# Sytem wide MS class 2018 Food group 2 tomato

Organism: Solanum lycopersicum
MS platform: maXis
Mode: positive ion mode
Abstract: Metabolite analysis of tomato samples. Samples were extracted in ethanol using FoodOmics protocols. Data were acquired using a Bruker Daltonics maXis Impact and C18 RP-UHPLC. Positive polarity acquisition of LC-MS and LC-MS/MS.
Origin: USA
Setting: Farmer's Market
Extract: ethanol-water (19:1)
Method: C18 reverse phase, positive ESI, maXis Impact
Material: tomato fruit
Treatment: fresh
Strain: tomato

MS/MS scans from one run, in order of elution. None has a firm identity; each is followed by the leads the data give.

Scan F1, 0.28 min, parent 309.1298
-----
m/z: 130.0505; Int: 1.00 "C5H8NO3+",
m/z: 208.0611; Int: 0.53 "C10H10NO4+",
m/z: 97.0288; Int: 0.37 "C5H5O2+",
m/z: 84.0449; Int: 0.28 "C4H6NO+",
m/z: 192.0647; Int: 0.26,
m/z: 225.0869; Int: 0.21 "C10H13N2O4+",
m/z: 273.1085; Int: 0.21 "C11H17N2O6+",
m/z: 142.0488; Int: 0.18,
m/z: 142.0336; Int: 0.18,
m/z: 180.0663; Int: 0.18 "C9H10NO3+",
m/z: 114.0553; Int: 0.17 "C5H8NO2+",
m/z: 226.0732; Int: 0.17,
m/z: 134.0597; Int: 0.15 "C8H8NO+",
m/z: 238.0717; Int: 0.15 "C11H12NO5+",
m/z: 162.0563; Int: 0.14 "C9H8NO2+",
m/z: 116.0158; Int: 0.14,
m/z: 246.0978; Int: 0.14 "C10H16NO6+",
m/z: 164.0706; Int: 0.13 "C9H10NO2+"
-----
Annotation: Tentatively NC(=O)CCC(NCC(=O)C(O)C(O)C(O)CO)C(=O)O (C11H20N2O8, [M+H]+). Estimated probability 0.55.
Candidates for C11H20N2O8 [M+H]+, with the chance of each: NC(=O)CCC(NCC(=O)C(O)C(O)C(O)CO)C(=O)O 0.55; none of these 0.45

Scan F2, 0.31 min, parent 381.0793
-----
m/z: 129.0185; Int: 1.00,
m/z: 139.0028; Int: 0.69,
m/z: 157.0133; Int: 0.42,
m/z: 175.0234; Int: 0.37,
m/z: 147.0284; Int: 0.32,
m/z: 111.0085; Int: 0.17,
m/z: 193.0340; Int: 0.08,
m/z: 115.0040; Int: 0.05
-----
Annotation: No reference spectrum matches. Ranked ion formulas (unconfirmed): C15H18NaO10+, score 0.31; C12H17N2O12+, score 0.27. By mass alone: 111.0085 C5H3O3+.

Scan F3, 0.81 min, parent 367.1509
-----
m/z: 188.0705; Int: 1.00 "C11H10NO2+",
m/z: 146.0606; Int: 0.59 "C9H8NO+",
m/z: 144.0795; Int: 0.37,
m/z: 156.0816; Int: 0.31 "C11H10N+",
m/z: 229.0976; Int: 0.25 "C13H13N2O2+",
m/z: 130.0652; Int: 0.24 "C9H8N+",
m/z: 137.0236; Int: 0.23 "C7H5O3+",
m/z: 170.0611; Int: 0.16 "C11H8NO+",
m/z: 118.0661; Int: 0.12 "C8H8N+",
m/z: 332.1201; Int: 0.12,
m/z: 172.0607; Int: 0.12 "C7H10NO4+",
m/z: 303.1341; Int: 0.12 "C16H19N2O4+",
m/z: 258.1130; Int: 0.11 "C15H16NO3+",
m/z: 132.0813; Int: 0.10 "C9H10N+",
m/z: 183.0953; Int: 0.10,
m/z: 218.0663; Int: 0.09 "C8H12NO6+",
m/z: 142.0625; Int: 0.08,
m/z: 276.1208; Int: 0.08
-----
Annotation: Tentatively 1-beta-D-Glucopyranosyl-L-tryptophan, NC(Cc1cn(C2OC(CO)C(O)C(O)C2O)c2ccccc12)C(=O)O (C17H22N2O7, [M+H]+). Class: Nucleoside and nucleotide analogues. Estimated probability 0.70.
Candidates for C17H22N2O7 [M+H]+, with the chance of each: 1-beta-D-Glucopyranosyl-L-tryptophan, NC(Cc1cn(C2OC(CO)C(O)C(O)C2O)c2ccccc12)C(=O)O 0.70; Tryptophan 2-C-mannoside, NC(Cc1c(C2OC(CO)C(O)C(O)C2O)[nH]c2ccccc12)C(=O)O 0.09; none of these 0.21

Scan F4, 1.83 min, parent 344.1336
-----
m/z: 147.0441; Int: 1.00 "C9H7O2+",
m/z: 163.0397; Int: 0.39 "C9H7O3+",
m/z: 165.0549; Int: 0.16 "C9H9O3+",
m/z: 148.0476; Int: 0.12,
m/z: 135.0439; Int: 0.09 "C8H7O2+",
m/z: 164.0441; Int: 0.09,
m/z: 119.0512; Int: 0.08,
m/z: 145.0279; Int: 0.08 "C9H5O2+",
m/z: 117.0343; Int: 0.06 "C8H5O+",
m/z: 97.0282; Int: 0.04 "C5H5O2+"
-----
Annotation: Tentatively Coumaroyl Hexoside, O=C(C=Cc1ccc(O)cc1)OC1OC(CO)C(O)C(O)C1O or a related isomer (C15H18O8, [M+NH4]+). Estimated probability 0.55.
Candidates for C15H18O8 [M+NH4]+, with the chance of each: Coumaroyl Hexoside, O=C(C=Cc1ccc(O)cc1)OC1OC(CO)C(O)C(O)C1O 0.55; O=C(C=Cc1ccccc1O)OC1OC(CO)C(O)C(O)C1O 0.05; O=C(C=Cc1ccc(O)cc1)OCC1OC(O)C(O)C(O)C1O 0.04; O=C(O)C=Cc1ccc(OC2OC(CO)C(O)C(O)C2O)cc1 0.04; none of these 0.32

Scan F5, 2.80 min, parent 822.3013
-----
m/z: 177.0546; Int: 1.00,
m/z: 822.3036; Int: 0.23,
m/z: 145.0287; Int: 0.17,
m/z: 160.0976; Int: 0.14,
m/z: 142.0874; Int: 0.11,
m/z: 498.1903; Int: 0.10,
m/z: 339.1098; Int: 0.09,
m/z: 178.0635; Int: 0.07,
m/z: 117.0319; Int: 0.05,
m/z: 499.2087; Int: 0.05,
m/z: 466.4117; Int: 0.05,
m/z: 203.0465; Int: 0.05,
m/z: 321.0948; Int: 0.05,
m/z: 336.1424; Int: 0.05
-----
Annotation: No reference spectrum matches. No confident formula. By mass alone: 160.0976 C7H14NO3+, 142.0874 C7H12NO2+.

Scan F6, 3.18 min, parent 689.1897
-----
m/z: 689.1893; Int: 1.00 "C27H38NaO19+ precursor",
m/z: 645.2006; Int: 0.99 "C26H38NaO17+",
m/z: 646.2048; Int: 0.40,
m/z: 603.1877; Int: 0.22,
m/z: 557.1494; Int: 0.12 "C22H30NaO15+",
m/z: 521.1517; Int: 0.10,
m/z: 604.2012; Int: 0.09,
m/z: 647.2026; Int: 0.08,
m/z: 441.1386; Int: 0.08,
m/z: 479.1340; Int: 0.08,
m/z: 513.1579; Int: 0.07 "C21H30NaO13+",
m/z: 565.1478; Int: 0.07,
m/z: 558.1508; Int: 0.03
-----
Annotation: Likely formula C27H38O19 ([M+Na]+, ion C27H38NaO19+). Estimated probability 0.80.

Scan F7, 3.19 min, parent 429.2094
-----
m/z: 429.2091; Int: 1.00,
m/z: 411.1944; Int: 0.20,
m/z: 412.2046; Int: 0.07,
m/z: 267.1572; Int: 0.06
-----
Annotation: Likely formula C19H34O9 ([M+Na]+, ion C19H34NaO9+).

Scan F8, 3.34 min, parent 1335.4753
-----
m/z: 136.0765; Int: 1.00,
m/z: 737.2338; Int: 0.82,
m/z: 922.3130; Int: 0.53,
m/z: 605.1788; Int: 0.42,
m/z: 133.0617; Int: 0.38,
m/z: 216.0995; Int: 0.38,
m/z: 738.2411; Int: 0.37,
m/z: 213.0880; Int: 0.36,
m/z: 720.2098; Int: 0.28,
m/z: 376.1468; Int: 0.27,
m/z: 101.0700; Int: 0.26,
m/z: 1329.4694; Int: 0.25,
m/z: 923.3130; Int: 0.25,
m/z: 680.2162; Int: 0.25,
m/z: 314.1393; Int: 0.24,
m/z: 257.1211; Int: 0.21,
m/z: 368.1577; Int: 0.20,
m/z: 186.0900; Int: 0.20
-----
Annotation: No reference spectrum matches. No confident formula. By mass alone: 136.0765 C8H10NO+.

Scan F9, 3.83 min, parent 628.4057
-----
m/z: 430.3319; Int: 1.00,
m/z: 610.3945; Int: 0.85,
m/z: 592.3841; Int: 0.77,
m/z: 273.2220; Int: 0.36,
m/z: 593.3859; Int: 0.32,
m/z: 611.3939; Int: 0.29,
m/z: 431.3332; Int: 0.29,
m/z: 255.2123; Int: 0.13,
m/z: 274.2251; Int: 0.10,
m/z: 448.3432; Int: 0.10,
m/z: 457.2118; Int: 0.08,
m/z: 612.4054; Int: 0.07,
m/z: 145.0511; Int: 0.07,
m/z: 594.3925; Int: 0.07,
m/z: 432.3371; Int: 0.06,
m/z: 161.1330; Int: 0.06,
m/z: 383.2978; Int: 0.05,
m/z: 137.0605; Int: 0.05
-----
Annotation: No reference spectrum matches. No confident formula. Precursor loses H2O to 610.3945, 2 H2O to 592.3841. By mass alone: 161.1330 C12H17+.

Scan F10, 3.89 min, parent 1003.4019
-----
m/z: 679.2972; Int: 1.00,
m/z: 522.2252; Int: 0.81,
m/z: 647.2748; Int: 0.63,
m/z: 490.1999; Int: 0.60,
m/z: 680.3030; Int: 0.43,
m/z: 163.0394; Int: 0.40 "C9H7O3+",
m/z: 464.2180; Int: 0.30 "C26H30N3O5+",
m/z: 523.2316; Int: 0.24,
m/z: 648.2770; Int: 0.21,
m/z: 841.3525; Int: 0.17 "C41H53N4O15+",
m/z: 337.1170; Int: 0.17,
m/z: 491.2008; Int: 0.17,
m/z: 357.1452; Int: 0.14 "C19H21N2O5+",
m/z: 629.2618; Int: 0.12,
m/z: 323.1588; Int: 0.12,
m/z: 652.2487; Int: 0.12,
m/z: 809.3237; Int: 0.11,
m/z: 684.2748; Int: 0.11
-----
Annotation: Tentatively COC(=O)C1C(=O)c2c([nH]c(Cc3[nH]c(C=O)c(C)c3CCOC3OC(CO)C(O)C(O)C3O)c2C)C1c1[nH]c(CC2NC(=O)C(C(O)COC3OC(CO)C(O)C(O)C3O)=C2C)c(C)c1CCC(=O)O or a related isomer (C47H62N4O20, [M+H]+). Estimated probability 0.52.
Candidates for C47H62N4O20 [M+H]+, with the chance of each: COC(=O)C1C(=O)c2c([nH]c(Cc3[nH]c(C=O)c(C)c3CCOC3OC(CO)C(O)C(O)C3O)c2C)C1c1[nH]c(CC2NC(=O)C(C(O)COC3OC(CO)C(O)C(O)C3O)=C2C)c(C)c1CCC(=O)O 0.16; none of these 0.84

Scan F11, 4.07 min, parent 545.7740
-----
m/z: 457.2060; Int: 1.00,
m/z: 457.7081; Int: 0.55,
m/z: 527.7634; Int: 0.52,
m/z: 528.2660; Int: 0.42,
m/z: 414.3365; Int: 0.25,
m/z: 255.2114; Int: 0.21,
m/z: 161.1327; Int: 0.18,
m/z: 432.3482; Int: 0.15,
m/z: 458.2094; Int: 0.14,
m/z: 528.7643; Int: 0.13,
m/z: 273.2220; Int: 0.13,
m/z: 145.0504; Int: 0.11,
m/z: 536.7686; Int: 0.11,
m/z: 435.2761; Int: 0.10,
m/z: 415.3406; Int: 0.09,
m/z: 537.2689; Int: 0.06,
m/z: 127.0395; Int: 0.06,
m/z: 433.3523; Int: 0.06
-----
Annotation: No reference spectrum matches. No confident formula. Precursor loses H2O to 527.7634. By mass alone: 161.1327 C12H17+, 127.0395 C6H7O3+.

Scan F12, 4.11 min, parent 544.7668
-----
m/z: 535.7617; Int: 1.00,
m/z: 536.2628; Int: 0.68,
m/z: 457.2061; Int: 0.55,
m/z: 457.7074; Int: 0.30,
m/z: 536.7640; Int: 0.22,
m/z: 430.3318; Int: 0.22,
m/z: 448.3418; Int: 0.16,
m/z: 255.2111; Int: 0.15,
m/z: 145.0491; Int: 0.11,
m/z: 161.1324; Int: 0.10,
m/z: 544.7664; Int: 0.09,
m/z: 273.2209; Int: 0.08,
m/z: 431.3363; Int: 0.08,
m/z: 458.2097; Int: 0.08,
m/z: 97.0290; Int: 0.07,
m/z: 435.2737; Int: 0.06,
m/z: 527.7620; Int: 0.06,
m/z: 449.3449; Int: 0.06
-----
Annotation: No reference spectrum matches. No confident formula. By mass alone: 161.1324 C12H17+, 97.0290 C5H5O2+.

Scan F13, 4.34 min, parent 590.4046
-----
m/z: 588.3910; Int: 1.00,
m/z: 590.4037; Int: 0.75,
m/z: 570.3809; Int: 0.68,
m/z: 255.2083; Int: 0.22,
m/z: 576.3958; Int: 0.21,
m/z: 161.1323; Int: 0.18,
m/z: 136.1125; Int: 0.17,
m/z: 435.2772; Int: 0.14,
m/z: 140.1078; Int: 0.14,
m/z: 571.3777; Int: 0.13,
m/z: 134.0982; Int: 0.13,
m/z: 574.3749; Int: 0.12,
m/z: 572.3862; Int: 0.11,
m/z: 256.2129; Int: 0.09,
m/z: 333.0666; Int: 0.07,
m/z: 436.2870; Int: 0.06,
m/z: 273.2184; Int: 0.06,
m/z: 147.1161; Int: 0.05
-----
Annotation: Likely formula C34H55NO7 ([M+H]+, ion C34H56NO7+).

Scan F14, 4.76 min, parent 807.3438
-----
m/z: 613.2646; Int: 1.00,
m/z: 490.1964; Int: 0.52,
m/z: 645.2896; Int: 0.43 "C34H45O12+",
m/z: 491.2032; Int: 0.35 "C24H31N2O9+",
m/z: 614.2683; Int: 0.31,
m/z: 337.1194; Int: 0.30,
m/z: 522.2235; Int: 0.28 "C28H32N3O7+",
m/z: 492.2094; Int: 0.25 "C21H34NO12+",
m/z: 523.2245; Int: 0.23,
m/z: 325.1188; Int: 0.21 "C18H17N2O4+",
m/z: 448.1866; Int: 0.20 "C25H26N3O5+",
m/z: 450.1992; Int: 0.20 "C19H32NO11+",
m/z: 449.1933; Int: 0.20 "C22H29N2O8+",
m/z: 204.0659; Int: 0.16 "C11H10NO3+",
m/z: 646.2996; Int: 0.14,
m/z: 460.1891; Int: 0.11 "C26H26N3O5+",
m/z: 166.0860; Int: 0.10 "C9H12NO2+",
m/z: 461.1937; Int: 0.10 "C23H29N2O8+"
-----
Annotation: Tentatively C=CC1=C(C)C(Cc2[nH]c(C3c4[nH]c(Cc5[nH]c(C=O)c(C)c5CCOC5OC(CO)C(O)C(O)C5O)c(C)c4C(=O)C3C(=O)OC)c(CCC(=O)O)c2C)NC1=O or a related isomer (C41H50N4O13, [M+H]+). Estimated probability 0.50.
Candidates for C41H50N4O13 [M+H]+, with the chance of each: C=CC1=C(C)C(Cc2[nH]c(C3c4[nH]c(Cc5[nH]c(C=O)c(C)c5CCOC5OC(CO)C(O)C(O)C5O)c(C)c4C(=O)C3C(=O)OC)c(CCC(=O)O)c2C)NC1=O 0.50; none of these 0.50

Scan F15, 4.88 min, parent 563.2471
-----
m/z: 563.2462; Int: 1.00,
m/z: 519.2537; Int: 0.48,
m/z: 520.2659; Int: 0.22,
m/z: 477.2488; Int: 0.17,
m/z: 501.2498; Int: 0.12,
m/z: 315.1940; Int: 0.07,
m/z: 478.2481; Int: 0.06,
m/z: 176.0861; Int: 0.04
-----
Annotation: Ion formula probably C27H40NaO11+. A better scan would help confirm this.

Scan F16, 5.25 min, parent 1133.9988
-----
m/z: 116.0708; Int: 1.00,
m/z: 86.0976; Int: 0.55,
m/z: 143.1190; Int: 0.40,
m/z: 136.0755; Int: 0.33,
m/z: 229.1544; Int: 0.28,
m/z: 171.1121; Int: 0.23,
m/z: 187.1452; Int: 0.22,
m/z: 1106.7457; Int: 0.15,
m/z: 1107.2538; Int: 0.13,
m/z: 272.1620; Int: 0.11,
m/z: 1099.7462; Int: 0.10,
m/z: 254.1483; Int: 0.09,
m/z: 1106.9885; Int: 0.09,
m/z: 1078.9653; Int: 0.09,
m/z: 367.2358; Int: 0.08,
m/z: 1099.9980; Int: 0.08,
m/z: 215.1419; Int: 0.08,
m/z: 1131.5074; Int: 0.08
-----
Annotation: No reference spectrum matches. No confident formula. By mass alone: 143.1190 C7H15N2O+, 116.0708 C5H10NO2+.

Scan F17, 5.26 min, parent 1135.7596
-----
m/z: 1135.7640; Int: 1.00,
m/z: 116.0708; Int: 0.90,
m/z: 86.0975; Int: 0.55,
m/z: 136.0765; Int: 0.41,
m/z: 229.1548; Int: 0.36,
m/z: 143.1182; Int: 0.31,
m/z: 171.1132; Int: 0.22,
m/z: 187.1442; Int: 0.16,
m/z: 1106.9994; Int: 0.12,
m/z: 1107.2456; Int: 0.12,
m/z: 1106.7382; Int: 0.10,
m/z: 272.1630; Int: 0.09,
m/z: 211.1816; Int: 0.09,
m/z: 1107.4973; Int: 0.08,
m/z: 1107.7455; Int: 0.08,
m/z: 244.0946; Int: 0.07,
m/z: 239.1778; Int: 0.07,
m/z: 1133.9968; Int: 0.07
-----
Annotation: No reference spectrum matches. No confident formula. By mass alone: 136.0765 C8H10NO+, 116.0708 C5H10NO2+, 86.0975 C5H12N+.

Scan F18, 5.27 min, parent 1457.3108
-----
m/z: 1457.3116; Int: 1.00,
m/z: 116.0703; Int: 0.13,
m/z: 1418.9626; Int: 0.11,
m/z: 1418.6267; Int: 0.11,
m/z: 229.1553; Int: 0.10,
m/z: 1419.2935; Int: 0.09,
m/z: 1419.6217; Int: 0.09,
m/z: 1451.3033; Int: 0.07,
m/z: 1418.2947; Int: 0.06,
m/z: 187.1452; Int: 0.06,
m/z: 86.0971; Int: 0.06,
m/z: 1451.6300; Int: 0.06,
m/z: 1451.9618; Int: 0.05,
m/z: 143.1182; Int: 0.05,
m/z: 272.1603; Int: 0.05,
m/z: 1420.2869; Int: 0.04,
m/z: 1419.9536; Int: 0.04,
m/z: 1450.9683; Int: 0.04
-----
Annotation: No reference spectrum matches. No confident formula. By mass alone: 116.0703 C5H10NO2+, 86.0971 C5H12N+.

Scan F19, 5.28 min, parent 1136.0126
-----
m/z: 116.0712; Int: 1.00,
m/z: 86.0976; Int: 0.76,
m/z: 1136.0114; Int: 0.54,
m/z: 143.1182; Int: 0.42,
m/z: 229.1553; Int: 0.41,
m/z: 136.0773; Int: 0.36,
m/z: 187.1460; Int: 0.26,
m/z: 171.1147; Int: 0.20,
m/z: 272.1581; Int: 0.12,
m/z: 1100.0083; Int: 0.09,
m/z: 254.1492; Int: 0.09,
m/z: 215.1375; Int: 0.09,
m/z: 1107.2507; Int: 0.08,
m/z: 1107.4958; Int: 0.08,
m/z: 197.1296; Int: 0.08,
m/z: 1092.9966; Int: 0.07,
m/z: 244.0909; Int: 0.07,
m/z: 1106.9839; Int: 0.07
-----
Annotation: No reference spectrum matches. No confident formula. By mass alone: 116.0712 C5H10NO2+, 86.0976 C5H12N+.

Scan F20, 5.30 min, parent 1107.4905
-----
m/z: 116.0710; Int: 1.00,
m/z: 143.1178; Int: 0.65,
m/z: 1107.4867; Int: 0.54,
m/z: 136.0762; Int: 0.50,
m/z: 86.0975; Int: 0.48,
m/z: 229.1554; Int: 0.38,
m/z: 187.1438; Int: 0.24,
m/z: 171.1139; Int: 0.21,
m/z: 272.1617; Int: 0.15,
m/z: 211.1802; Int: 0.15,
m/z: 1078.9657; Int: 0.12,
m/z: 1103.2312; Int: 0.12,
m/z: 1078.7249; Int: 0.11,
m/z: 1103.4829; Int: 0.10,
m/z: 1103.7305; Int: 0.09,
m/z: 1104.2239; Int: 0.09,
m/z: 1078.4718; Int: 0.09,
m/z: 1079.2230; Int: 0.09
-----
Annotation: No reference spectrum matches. No confident formula. By mass alone: 136.0762 C8H10NO+, 116.0710 C5H10NO2+, 86.0975 C5H12N+.

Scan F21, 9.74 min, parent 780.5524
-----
m/z: 780.5516; Int: 1.00 "C42H80NNaO8P+ precursor",
m/z: 146.9823; Int: 0.83 "C2H5NaO4P+",
m/z: 597.4861; Int: 0.72,
m/z: 721.4758; Int: 0.67 "C39H71NaO8P+",
m/z: 722.4789; Int: 0.36 "C38H70NNaO8P+",
m/z: 575.5035; Int: 0.34,
m/z: 598.4879; Int: 0.30,
m/z: 184.0739; Int: 0.24,
m/z: 576.5072; Int: 0.12,
m/z: 723.4764; Int: 0.09,
m/z: 465.2448; Int: 0.07,
m/z: 164.9925; Int: 0.07 "C2H7NaO5P+",
m/z: 86.0977; Int: 0.05,
m/z: 778.5751; Int: 0.05,
m/z: 777.5687; Int: 0.04,
m/z: 148.9961; Int: 0.04,
m/z: 441.2418; Int: 0.03,
m/z: 599.4901; Int: 0.03
-----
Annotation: Likely formula C42H80NO8P ([M+Na]+, ion C42H80NNaO8P+). Estimated probability 0.74.

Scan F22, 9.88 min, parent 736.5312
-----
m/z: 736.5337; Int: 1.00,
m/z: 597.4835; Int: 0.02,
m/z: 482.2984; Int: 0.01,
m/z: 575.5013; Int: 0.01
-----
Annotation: Ion formula probably C40H75NNaO9+. A better scan would help confirm this.

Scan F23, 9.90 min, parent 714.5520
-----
m/z: 262.2534; Int: 1.00 "C18H32N+",
m/z: 516.4774; Int: 0.22 "C34H62NO2+",
m/z: 263.2565; Int: 0.21,
m/z: 534.4905; Int: 0.15 "C34H64NO3+",
m/z: 280.2642; Int: 0.14 "C18H34NO+",
m/z: 517.4845; Int: 0.10 "C31H65O5+",
m/z: 250.2525; Int: 0.10 "C17H32N+",
m/z: 575.5020; Int: 0.09 "C37H67O4+",
m/z: 696.5427; Int: 0.07 "C40H74NO8+",
m/z: 504.4785; Int: 0.06 "C33H62NO2+",
m/z: 535.4916; Int: 0.06,
m/z: 576.5078; Int: 0.05,
m/z: 518.4929; Int: 0.05 "C34H64NO2+",
m/z: 272.2594; Int: 0.04 "C16H34NO2+",
m/z: 233.2244; Int: 0.04,
m/z: 245.2271; Int: 0.04
-----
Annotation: A weak lead: HexCer 34:2;O3, C40H75NO9, [M+H]+. Estimated probability 0.53.

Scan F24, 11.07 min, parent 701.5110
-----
m/z: 575.5047; Int: 1.00 "C37H67O4+",
m/z: 576.5054; Int: 0.42,
m/z: 313.2738; Int: 0.12 "C19H37O3+",
m/z: 263.2389; Int: 0.10 "C18H31O+",
m/z: 577.5152; Int: 0.09,
m/z: 337.2734; Int: 0.08 "C21H37O3+",
m/z: 317.8781; Int: 0.07,
m/z: 183.0404; Int: 0.07,
m/z: 239.2393; Int: 0.07,
m/z: 148.9988; Int: 0.06,
m/z: 206.8942; Int: 0.06,
m/z: 699.4952; Int: 0.06,
m/z: 573.4860; Int: 0.06 "C37H65O4+",
m/z: 83.0877; Int: 0.05,
m/z: 71.0866; Int: 0.05 "C5H11+",
m/z: 158.9637; Int: 0.05,
m/z: 121.1014; Int: 0.05 "C9H13+"
-----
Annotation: Likely formula C39H73O8P ([M+H]+, ion C39H74O8P+). Class: Glycerophospholipids. Estimated probability 0.96.
Candidates for C39H73O8P [M+H]+, with the chance of each: 1-palmitoyl-2-linoleoyl-glycero-3-phosphoethanol, CCCCCC=CCC=CCCCCCCCC(=O)OC(COC(=O)CCCCCCCCCCCCCCC)COP(=O)(O)OCC 0.30; CCCCCC=CCC=CCCCCCCCC(=O)OCC(COP(=O)(O)OCC)OC(=O)CCCCCCCCCCCCCCC 0.13; CCCCCC=CCC=CCCCCCCCC(=O)OC(COC(=O)C(C)CCCCCCCCCCCCC)COP(=O)(O)OCC 0.03; none of these 0.54

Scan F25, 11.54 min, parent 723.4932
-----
m/z: 148.9977; Int: 1.00 "C2H7NaO4P+",
m/z: 723.4943; Int: 0.60,
m/z: 597.4867; Int: 0.55,
m/z: 598.4889; Int: 0.29,
m/z: 575.5048; Int: 0.29,
m/z: 576.5082; Int: 0.16,
m/z: 467.2551; Int: 0.11 "C23H41NaO6P+",
m/z: 443.2538; Int: 0.08 "C21H41NaO6P+",
m/z: 468.2552; Int: 0.06,
m/z: 167.0093; Int: 0.05 "C2H9NaO5P+",
m/z: 239.2399; Int: 0.05,
m/z: 123.1178; Int: 0.05 "C9H15+",
m/z: 615.4897; Int: 0.04 "C37H69NaO3P+",
m/z: 599.4924; Int: 0.04,
m/z: 721.4901; Int: 0.04,
m/z: 263.2374; Int: 0.04,
m/z: 461.2659; Int: 0.03,
m/z: 81.0706; Int: 0.03
-----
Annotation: Tentatively CCCCCC=CCC=CCCCCCCCC(=O)OCC(COP(=O)(O)OCC)OC(=O)CCCCCCCCCCCCCCC or a related isomer (C39H73O8P, [M+Na]+). Estimated probability 0.53.
Candidates for C39H73O8P [M+Na]+, with the chance of each: 1-palmitoyl-2-linoleoyl-glycero-3-phosphoethanol, CCCCCC=CCC=CCCCCCCCC(=O)OC(COC(=O)CCCCCCCCCCCCCCC)COP(=O)(O)OCC 0.30; CCCCCC=CCC=CCCCCCCCC(=O)OCC(COP(=O)(O)OCC)OC(=O)CCCCCCCCCCCCCCC 0.20; CCCCCC=CCC=CCCCCCCCC(=O)OC(COC(=O)C(C)CCCCCCCCCCCCC)COP(=O)(O)OCC 0.04; none of these 0.46
